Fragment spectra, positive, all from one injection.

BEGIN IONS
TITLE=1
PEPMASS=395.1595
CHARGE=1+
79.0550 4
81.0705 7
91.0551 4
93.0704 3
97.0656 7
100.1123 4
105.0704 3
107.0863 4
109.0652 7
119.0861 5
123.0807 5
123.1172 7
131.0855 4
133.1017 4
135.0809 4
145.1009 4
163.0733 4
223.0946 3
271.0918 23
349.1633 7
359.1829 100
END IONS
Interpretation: Ion formula probably C19H29ClNaO5+. Confidence 0.65. Eluted at 8.5 min.
Annotated peaks: 359.1829 C19H28NaO5+ loss of HCl; 135.0809 C9H11O+; 131.0855 C10H11+; 123.1172 C9H15+; 123.0807 C8H11O+; 119.0861 C9H11+; 109.0652 C7H9O+; 97.0656 C6H9O+; 81.0705 C6H9+

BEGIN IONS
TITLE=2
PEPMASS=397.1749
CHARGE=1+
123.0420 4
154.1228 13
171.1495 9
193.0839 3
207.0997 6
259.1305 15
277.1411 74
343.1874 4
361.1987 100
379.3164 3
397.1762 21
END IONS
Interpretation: Precursor loses HCl to 361.1987. Small ions: 171.1495 C9H19N2O+, 154.1228 C9H16NO+. No confident formula. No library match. Eluted at 8.7 min.

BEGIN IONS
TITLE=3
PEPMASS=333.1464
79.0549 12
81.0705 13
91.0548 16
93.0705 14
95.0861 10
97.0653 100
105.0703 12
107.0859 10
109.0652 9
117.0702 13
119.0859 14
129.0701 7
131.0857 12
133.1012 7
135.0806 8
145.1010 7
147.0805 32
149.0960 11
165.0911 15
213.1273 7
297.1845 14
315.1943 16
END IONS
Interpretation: Ion formula probably C17H26KO4+. Confidence 0.58. Eluted at 8.8 min.
Annotated peaks: 213.1273 C15H17O+ loss of C2H9KO3; 165.0911 C10H13O2+ loss of C7H13KO2; 149.0960 C10H13O+ loss of C7H13KO3; 147.0805 C10H11O+ loss of C7H15KO3; 145.1010 C11H13+ loss of C6H13KO4; 135.0806 C9H11O+ loss of C8H15KO3; 133.1012 C10H13+; 131.0857 C10H11+; 129.0701 C10H9+; 119.0859 C9H11+; 117.0702 C9H9+; 109.0652 C7H9O+; 107.0859 C8H11+; 105.0703 C8H9+; 97.0653 C6H9O+; 95.0861 C7H11+; 93.0705 C7H9+; 91.0548 C7H7+; 81.0705 C6H9+; 79.0549 C6H7+

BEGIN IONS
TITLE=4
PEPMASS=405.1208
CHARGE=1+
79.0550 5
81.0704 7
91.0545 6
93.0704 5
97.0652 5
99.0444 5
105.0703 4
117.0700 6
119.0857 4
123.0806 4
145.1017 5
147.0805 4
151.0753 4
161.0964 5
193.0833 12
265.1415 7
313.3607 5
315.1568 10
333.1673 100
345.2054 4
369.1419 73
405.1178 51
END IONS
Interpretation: Small ions: 117.0700 C9H9+, 93.0704 C7H9+, 91.0545 C7H7+, 81.0704 C6H9+. No confident formula. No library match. Eluted at 8.8 min.

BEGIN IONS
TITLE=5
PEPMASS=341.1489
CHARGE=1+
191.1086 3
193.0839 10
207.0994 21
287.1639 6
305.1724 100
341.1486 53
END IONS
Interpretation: Ion formula probably C16H27ClNaO4+. Confidence 0.61. Eluted at 8.8 min.
Annotated peaks: 341.1486 precursor; 305.1724 C16H26NaO4+ loss of HCl; 207.0994 C10H16NaO3+ loss of C6H11ClO; 193.0839 C9H14NaO3+ loss of C7H13ClO

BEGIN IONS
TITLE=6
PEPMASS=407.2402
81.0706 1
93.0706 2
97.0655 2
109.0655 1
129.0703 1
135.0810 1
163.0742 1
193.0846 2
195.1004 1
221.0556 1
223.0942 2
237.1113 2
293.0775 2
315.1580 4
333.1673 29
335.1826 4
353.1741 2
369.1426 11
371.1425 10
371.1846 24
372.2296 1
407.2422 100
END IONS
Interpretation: Ion formula probably C21H36NaO6+. Eluted at 8.9 min.

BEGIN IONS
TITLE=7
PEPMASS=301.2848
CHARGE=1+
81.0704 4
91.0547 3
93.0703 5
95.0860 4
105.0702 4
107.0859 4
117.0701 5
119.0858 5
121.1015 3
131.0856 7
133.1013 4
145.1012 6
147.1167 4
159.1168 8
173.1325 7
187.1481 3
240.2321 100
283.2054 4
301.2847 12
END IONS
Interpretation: Likely formula C17H36N2O2 ([M+H]+, ion C17H37N2O2+). Confidence 0.87. Eluted at 8.9 min.
Candidates for C17H36N2O2 [M+H]+, with the chance of each: lauramidopropyl dimethylamine oxide, CCCCCCCCCCCC(=O)NCCC[N+](C)(C)[O-] 0.38; something else 0.62
Annotated peaks: 301.2847 precursor; 240.2321 C15H30NO+ loss of C2H7NO; 159.1168 C12H15+ loss of C5H22N2O2; 145.1012 C11H13+ loss of C6H24N2O2; 133.1013 C10H13+ loss of C7H24N2O2; 131.0856 C10H11+ loss of C7H26N2O2; 119.0858 C9H11+ loss of C8H26N2O2; 117.0701 C9H9+ loss of C8H28N2O2; 95.0860 C7H11+; 93.0703 C7H9+

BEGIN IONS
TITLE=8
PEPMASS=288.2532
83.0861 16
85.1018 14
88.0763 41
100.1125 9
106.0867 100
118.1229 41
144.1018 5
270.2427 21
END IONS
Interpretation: Likely formula C16H33NO3 ([M+H]+, ion C16H34NO3+). This scan alone may not settle the call. Confidence 0.85. Eluted at 8.9 min.
Candidates for C16H33NO3 [M+H]+, with the chance of each: Lauryl diethanolamide, CCCCCCCCCCCC(=O)N(CCO)CCO 0.45; something else 0.55
Annotated peaks: 270.2427 C16H32NO2+ loss of H2O; 144.1018 C7H14NO2+ loss of C9H20O; 118.1229 C6H16NO+ loss of C10H18O2; 106.0867 C4H12NO2+ loss of C12H22O; 100.1125 C6H14N+ loss of C10H20O3; 88.0763 C4H10NO+; 85.1018 C6H13+; 83.0861 C6H11+

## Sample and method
Organism: Pseudo-nitzschia australis
Acquired on: Q Exactive
Extract: 20% methanol
Method: Q Exactive, positive mode, top5 DDA
Material: cell extract
Data set: Pseudonitzschia Cell Extracts 191228
